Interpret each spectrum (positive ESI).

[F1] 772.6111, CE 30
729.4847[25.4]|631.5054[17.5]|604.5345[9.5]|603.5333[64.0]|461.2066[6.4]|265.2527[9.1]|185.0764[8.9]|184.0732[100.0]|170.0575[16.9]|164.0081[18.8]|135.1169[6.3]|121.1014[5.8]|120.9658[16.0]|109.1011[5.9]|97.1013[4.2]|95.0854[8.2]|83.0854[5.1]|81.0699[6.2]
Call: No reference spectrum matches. Formula: undetermined. Small ions: 135.1169 C10H15+, 121.1014 C9H13+, 109.1011 C8H13+, 95.0854 C7H11+, 83.0854 C6H11+, 81.0699 C6H9+. The spectrum may be mixed. Elutes at 13.8 min.

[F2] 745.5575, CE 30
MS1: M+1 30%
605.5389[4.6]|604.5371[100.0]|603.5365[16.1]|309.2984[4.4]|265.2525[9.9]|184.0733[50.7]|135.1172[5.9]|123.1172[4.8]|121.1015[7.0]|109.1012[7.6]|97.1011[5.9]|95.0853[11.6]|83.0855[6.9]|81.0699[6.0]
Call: The ion is C41H79NO8P+. What was isolated is the M+1 isotope of that ion. Elutes at 13.8 min.

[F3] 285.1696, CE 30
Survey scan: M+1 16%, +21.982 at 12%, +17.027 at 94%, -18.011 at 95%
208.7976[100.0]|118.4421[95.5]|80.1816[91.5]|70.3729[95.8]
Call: Ion formula probably C15H25O5+. Another ion of the same compound would help confirm this. Some main peaks are unassigned, so the spectrum may be mixed. Elutes at 13.8 min.

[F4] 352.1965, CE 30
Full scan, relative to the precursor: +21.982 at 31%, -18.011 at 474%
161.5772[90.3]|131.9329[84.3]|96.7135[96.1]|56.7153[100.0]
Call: Ion formula probably C15H30NO8+. Another ion of the same compound would help confirm this. Some main peaks are unassigned, so the spectrum may be mixed. Elutes at 13.8 min.

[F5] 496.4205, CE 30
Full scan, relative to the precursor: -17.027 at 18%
429.7572[47.1]|414.4658[44.1]|302.2454[45.1]|283.1740[64.3] C12H27O7+|174.9660[46.9]|133.0858[100.0]|89.0595[79.6]|72.0925[46.3]|57.9342[40.8]
Call: Ion formula probably C26H58NO7+. Elutes at 13.8 min.
Structure candidates for C26H54O7 [M+NH4]+, most likely first: 3,6,9,12,15,18-Hexaoxadotriacontan-1-ol, CCCCCCCCCCCCCCOCCOCCOCCOCCOCCOCCO: 26%; other: 74%

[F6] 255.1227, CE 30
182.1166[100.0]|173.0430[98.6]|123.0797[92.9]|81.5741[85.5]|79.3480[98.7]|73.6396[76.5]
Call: Ion formula probably C13H19O5+. This scan alone may not settle the call. The spectrum may be mixed. Elutes at 13.8 min.

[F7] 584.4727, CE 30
539.3626[44.6]|133.0856[63.0] C6H13O3+|89.0593[100.0] C4H9O2+|80.2783[36.5]
Call: [M+NH4]+ of C30H62O9; a weak lead is CCCCCCCCCCCCCCOCCOCCOCCOCCOCCOCCOCCOCCO or something close to it. Elutes at 13.9 min.
Structure candidates for C30H62O9 [M+NH4]+, most likely first: CCCCCCCCCCCCCCOCCOCCOCCOCCOCCOCCOCCOCCO: 41%; CCCCCCCCOCCOCCOCCOCCOCCOCCOCCOCCOCCCCCC: 4%; CCCCCCCOCCOCCOCCOCCOCCOCCOCCOCCOCCCCCCC: 4%; other: 51%

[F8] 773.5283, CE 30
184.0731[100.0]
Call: Ion formula probably C43H76NNaO7P+. Class: Glycerophospholipids. What was isolated is the M+1 isotope of that ion. The spectrum may be mixed. Elutes at 13.9 min.

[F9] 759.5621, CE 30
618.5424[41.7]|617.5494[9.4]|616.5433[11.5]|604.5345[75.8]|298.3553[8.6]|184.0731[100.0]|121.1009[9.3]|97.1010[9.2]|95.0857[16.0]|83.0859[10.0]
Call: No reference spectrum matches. Formula candidates: C41H80N2O8P+ (score 0.13, explains 87%). Mass differences fit C2H8NO4P to 618.5424. Small ions: 121.1009 C9H13+, 97.1010 C7H13+, 95.0857 C7H11+. Elutes at 13.9 min.

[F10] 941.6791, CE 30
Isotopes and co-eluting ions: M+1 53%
691.7478[19.9]|624.5936[100.0]|300.0829[25.8] C9H19NO8P+|282.0718[21.8] C13H14O7+•|184.0735[85.7] C5H15NO4P+|128.9989[19.3]
Call: Likely formula C48H97N2O13P ([M+H]+, ion C48H98N2O13P+). Elutes at 13.9 min.
Structure candidates for C48H97N2O13P [M+H]+, most likely first: PE-NMe-GlcCer 16:0(3OH,4OH,14Me)/22:0(2OH), CCCCCCCCCCCCCCCCCCCCC(O)C(=O)NC(COC1OC(COP(=O)(O)OCCNC)C(O)C(O)C1O)C(O)C(O)CCCCCCCCCCC(C)C: 42%; other: 58%

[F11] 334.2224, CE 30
296.6543[52.7]|144.6331[52.9]|141.4043[55.4]|113.0598[100.0] C6H9O2+|101.0597[62.2] C5H9O2+|100.1642[57.8]|97.0649[98.8] C6H9O+
Call: Ion formula probably C16H32NO6+. The spectrum may be mixed. Elutes at 13.9 min.

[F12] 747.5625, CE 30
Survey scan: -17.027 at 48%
606.5432[5.2] C38H72NO4+|184.0732[100.0] C5H15NO4P+
Call: Ion formula probably C40H80N2O8P+. Another ion of the same compound would help confirm this. Elutes at 13.9 min.

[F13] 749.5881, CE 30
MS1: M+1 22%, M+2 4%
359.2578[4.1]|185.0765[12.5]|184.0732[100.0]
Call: [M+H]+ of PC 33:0, C41H82NO8P. What was isolated is the M+1 isotope of that ion. Elutes at 13.9 min.

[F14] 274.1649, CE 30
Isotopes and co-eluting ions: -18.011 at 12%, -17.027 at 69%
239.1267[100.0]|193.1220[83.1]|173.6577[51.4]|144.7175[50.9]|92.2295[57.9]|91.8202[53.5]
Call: The ion is C13H24NO5+. This scan alone may not settle the call. Elutes at 13.9 min.

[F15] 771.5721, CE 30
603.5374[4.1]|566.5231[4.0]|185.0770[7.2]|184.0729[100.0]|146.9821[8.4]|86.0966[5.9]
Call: The ion is C43H81NO8P+. What was isolated is the M+1 isotope of that ion. The spectrum may be mixed. Elutes at 13.9 min.

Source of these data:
Organism or sample type: Caenorhabditis elegans
MS platform: Thermo Orbitrap ID-X Tribrid
Material: whole worms (day 1 adults)
Genotype: wild type
Method: positive mode lipidomics, C18
Time: day 1 adult
Medium: NGM plates with OP50, 51 mM NaCl
This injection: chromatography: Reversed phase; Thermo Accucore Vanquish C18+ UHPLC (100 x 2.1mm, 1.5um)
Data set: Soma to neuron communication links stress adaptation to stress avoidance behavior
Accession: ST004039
